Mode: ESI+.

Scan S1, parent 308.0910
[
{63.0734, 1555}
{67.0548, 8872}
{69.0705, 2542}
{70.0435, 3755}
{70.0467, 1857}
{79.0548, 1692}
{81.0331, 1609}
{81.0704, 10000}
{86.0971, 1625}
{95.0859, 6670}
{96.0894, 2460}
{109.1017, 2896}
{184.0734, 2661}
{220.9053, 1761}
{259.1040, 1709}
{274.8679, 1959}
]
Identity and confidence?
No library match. Candidate ion formulas, none certain: C18H14NO4+ 0.52; C10H18N3O6S+ 0.09. Assuming C18H14NO4+: assigned ions: 81.0331 C5H5O+, 79.0548 C6H7+, 67.0548 C5H7+. Observed at 427 s.

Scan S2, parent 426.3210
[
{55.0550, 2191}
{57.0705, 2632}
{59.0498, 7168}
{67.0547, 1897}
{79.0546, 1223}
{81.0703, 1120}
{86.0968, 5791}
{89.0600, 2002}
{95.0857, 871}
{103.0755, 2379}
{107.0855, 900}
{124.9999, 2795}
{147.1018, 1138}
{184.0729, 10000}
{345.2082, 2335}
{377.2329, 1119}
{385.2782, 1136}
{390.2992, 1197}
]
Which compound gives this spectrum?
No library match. No confident formula. Mass differences fit 2 H2O to 390.2992. Low-mass fragments fit 95.0857 C7H11+, 89.0600 C4H9O2+, 86.0968 C5H12N+, 81.0703 C6H9+, 79.0546 C6H7+, 67.0547 C5H7+, 59.0498 C3H7O+, 57.0705 C4H9+, 55.0550 C4H7+. Often a marker: 89.0600 (polyethylene glycol unit); isomers are possible. Observed at 428 s.

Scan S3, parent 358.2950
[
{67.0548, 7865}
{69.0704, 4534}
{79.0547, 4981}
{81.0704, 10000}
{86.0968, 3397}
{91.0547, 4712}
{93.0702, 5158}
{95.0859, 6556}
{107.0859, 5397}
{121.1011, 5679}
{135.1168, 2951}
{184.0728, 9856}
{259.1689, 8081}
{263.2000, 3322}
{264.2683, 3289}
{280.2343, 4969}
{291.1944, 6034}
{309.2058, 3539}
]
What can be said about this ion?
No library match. No confident formula. Low-mass fragments fit 107.0859 C8H11+, 95.0859 C7H11+, 93.0702 C7H9+, 91.0547 C7H7+, 86.0968 C5H12N+, 81.0704 C6H9+, 79.0547 C6H7+, 69.0704 C5H9+, 67.0548 C5H7+. Often a marker: 91.0547 (benzyl or tropylium); isomers are possible. Observed at 428 s.

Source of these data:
Species: Papio
Acquired on: Q Exactive
Preparation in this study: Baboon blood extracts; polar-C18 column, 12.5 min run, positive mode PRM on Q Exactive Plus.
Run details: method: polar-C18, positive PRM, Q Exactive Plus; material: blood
Title: Massive UTEP BB Pos PRM 04192019
